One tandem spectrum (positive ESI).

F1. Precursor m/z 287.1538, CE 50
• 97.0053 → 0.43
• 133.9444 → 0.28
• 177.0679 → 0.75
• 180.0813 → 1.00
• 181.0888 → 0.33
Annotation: Best ion formula, uncertain: C20H19N2+. A better scan would help confirm this. Much of the strong signal is not assigned to this ion. The spectrum may be mixed. tR 153 s.

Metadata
Organism or sample type: Homo sapiens (uninfected)
Acquired on: Thermo Orbitrap Exploris 240
Material: red blood cells
Health: uninfected
Dose: 41 µM
Time: 8 h
Sample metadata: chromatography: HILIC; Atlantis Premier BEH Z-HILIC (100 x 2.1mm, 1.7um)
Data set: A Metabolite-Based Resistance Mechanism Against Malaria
